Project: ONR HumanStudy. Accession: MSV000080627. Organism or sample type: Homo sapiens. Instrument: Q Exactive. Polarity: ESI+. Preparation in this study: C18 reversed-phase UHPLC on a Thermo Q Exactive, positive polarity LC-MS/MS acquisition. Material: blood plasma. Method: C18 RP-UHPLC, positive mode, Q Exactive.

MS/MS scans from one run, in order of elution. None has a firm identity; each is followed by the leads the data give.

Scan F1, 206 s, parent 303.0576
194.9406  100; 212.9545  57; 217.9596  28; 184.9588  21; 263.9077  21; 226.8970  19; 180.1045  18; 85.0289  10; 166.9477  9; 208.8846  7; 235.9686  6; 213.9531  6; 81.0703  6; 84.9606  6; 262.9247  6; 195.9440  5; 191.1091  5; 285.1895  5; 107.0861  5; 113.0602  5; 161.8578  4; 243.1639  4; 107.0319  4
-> Reads as inorganic or metal-containing ion. (p = 0.80)

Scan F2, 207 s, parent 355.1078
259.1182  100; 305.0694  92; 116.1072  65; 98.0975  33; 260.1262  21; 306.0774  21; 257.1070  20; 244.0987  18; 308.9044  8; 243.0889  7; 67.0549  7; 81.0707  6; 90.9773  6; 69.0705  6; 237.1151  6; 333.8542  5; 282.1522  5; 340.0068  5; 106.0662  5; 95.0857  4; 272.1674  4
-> Main product ions: 305.0694 C13H13N4O3S+, 259.1182 C13H15N4O2+, 116.1072 C6H14NO+. Likely formula C14H18N4O5S ([M+H]+, ion C14H19N4O5S+). (p = 0.89)

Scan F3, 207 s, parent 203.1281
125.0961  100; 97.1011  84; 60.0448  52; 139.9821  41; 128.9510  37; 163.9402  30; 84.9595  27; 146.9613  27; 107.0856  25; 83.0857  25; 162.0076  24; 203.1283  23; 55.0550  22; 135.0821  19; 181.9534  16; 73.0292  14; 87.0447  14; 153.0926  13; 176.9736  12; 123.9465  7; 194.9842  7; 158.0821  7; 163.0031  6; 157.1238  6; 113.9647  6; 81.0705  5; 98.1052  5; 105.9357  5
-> Fragments: 125.0961 C8H13O+, 107.0856 C8H11+, 97.1011 C7H13+, 83.0857 C6H11+, 73.0292 C3H5O2+, 55.0550 C4H7+. Tentatively Sebacic acid, O=C(O)CCCCCCCCC(=O)O or a related isomer (C10H18O4, [M+H]+).

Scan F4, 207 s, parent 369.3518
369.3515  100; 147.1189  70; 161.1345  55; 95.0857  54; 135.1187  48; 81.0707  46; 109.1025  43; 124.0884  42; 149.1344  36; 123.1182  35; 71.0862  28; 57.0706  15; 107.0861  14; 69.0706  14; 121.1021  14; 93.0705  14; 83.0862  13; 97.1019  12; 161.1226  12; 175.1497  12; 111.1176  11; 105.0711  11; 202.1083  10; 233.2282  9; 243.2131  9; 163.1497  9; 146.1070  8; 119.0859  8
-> Composition C27H45+; not identified further. A better scan would help confirm this.

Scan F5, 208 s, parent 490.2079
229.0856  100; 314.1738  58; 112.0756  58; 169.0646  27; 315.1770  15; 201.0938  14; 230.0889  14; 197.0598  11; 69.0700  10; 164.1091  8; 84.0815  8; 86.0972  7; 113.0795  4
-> Peaks explained: 314.1738 C19H24NO3+, 229.0856 C14H13O3+. Likely formula C25H31NO9 ([M+H]+, ion C25H32NO9+). (p = 0.89).
Ranked candidates for C25H31NO9 [M+H]+: COc1cc(C=CC=CC=CC(=O)N2CCCCC2)ccc1OC1OC(C(=O)O)C(O)C(O)C1O (in silico) 0.15; other 0.85

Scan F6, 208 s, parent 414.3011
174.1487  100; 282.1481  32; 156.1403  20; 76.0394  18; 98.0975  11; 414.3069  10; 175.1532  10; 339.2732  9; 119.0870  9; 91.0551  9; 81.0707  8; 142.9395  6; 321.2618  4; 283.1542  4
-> Tentatively Glycoursodeoxycholic acid, CC(CCC(=O)NCC(=O)O)C1CCC2C3C(O)CC4CC(O)CCC4(C)C3CCC12C (C26H43NO5, [M+H-2H2O]+). A better scan would help confirm this. (p = 0.64).
Ranked candidates for C26H43NO5 [M+H-2H2O]+: Glycoursodeoxycholic acid, CC(CCC(=O)NCC(=O)O)C1CCC2C3C(O)CC4CC(O)CCC4(C)C3CCC12C 0.64; other 0.36

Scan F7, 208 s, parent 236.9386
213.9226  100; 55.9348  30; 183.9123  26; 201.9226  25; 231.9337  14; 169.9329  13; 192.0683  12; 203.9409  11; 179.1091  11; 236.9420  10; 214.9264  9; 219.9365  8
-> Reads as inorganic or metal-containing ion. (p = 0.80)

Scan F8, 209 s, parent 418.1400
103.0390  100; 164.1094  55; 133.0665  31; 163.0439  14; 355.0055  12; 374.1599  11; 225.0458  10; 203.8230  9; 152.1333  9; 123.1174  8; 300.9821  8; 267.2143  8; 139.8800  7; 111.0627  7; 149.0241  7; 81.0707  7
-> Fragments with one fitting formula: 123.1174 C9H15+, 103.0390 C4H7O3+, 81.0707 C6H9+.

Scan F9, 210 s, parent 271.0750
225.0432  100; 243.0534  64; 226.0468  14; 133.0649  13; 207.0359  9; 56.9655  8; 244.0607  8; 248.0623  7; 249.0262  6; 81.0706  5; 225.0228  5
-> Reads as siloxane background ion. (p = 0.95)

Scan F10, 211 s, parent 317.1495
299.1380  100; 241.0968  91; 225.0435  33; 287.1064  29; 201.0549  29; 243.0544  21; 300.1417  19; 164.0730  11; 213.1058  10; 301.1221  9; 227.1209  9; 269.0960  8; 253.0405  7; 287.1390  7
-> Precursor loses H2O to 299.1380. Likely formula C17H20N2O4 ([M+H]+, ion C17H21N2O4+). A better scan would help confirm this. (p = 0.86)

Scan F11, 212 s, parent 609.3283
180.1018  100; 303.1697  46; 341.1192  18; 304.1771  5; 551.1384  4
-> Peaks explained: 304.1771 C14H26NO6+, 303.1697 C17H23N2O3+, 180.1018 C10H14NO2+. Likely formula C33H44N4O7 ([M+H]+, ion C33H45N4O7+). Likely class: Tetrapyrroles and derivatives. (p = 0.83).
Ranked candidates for C33H44N4O7 [M+H]+: CCC1=C(C)C(Cc2[nH]c(Cc3[nH]c(CC4NC(=O)C(C)=C4CCO)c(C)c3CCC(=O)O)c(CCC(=O)O)c2C)NC1=O 0.30; CC=C1C(=O)NC(Cc2[nH]c(Cc3[nH]c(=CC4NC(=O)C(C)C4CC)c(=CO)c3CCC(=O)O)c(CCC(=O)O)c2C)C1C 0.04; CCC1C(=O)NC(Cc2[nH]c(Cc3[nH]c(C=C4NC(=O)C(C)C4CC)c(C)c3CCC(=O)O)c(CCC(=O)O)c2C)C1=CO 0.04; other 0.62

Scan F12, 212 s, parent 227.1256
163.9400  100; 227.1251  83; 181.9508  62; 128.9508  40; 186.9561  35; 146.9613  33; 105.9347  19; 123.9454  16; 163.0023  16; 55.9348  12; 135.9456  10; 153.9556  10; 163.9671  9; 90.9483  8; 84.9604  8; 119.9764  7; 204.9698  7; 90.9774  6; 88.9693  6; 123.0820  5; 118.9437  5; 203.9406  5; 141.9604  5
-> Reads as inorganic or metal-containing ion. (p = 0.80)

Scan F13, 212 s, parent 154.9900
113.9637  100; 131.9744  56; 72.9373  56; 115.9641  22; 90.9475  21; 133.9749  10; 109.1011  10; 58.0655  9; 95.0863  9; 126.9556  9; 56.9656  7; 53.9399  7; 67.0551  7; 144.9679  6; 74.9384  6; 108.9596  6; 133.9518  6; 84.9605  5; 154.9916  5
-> Reads as inorganic or metal-containing ion. (p = 0.80)

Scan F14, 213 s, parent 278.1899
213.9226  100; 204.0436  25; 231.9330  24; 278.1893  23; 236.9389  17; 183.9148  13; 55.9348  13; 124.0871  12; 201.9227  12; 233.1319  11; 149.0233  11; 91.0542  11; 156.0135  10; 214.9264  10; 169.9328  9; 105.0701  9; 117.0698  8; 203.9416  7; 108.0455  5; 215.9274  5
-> Precursor loses C2H7N to 233.1319. Main product ions: 233.1319 C18H17+, 91.0542 C7H7+. Composition C20H24N+; not identified further. Some main peaks are unassigned, so the spectrum may be mixed.

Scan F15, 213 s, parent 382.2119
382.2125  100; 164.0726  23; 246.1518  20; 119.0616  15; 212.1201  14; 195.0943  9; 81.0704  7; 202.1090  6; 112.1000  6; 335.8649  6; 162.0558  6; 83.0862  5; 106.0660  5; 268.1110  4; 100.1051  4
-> Fragments with one fitting formula: 106.0660 C7H8N+, 83.0862 C6H11+, 81.0704 C6H9+.

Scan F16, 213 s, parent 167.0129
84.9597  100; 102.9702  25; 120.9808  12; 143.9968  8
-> Reads as inorganic or metal-containing ion. (p = 0.80)

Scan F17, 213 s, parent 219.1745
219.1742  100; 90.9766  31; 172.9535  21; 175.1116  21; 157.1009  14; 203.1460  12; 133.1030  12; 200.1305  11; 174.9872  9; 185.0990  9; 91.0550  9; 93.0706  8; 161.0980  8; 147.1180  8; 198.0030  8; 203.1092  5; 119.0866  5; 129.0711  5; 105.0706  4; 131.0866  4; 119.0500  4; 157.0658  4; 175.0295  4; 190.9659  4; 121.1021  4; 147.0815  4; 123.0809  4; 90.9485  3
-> Assigned ions: 175.1116 C12H15O+, 157.1009 C12H13+. Ion formula probably C15H23O+.

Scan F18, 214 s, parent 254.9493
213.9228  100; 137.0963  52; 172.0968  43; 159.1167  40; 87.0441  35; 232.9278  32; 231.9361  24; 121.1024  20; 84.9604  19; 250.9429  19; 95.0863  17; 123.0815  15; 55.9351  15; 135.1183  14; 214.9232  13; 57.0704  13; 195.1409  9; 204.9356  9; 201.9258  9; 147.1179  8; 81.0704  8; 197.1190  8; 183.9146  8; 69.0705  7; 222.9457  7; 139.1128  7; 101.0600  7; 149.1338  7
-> Reads as iron adduct ion (FeC4H9NO6S+). A better scan would help confirm this. (p = 0.73)

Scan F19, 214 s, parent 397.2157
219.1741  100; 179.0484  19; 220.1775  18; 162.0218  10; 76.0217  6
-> Main product ions: 219.1741 C15H23O+, 162.0218 C5H8NO3S+, 76.0217 C2H6NS+. Ion formula probably C20H33N2O4S+. (p = 0.58)
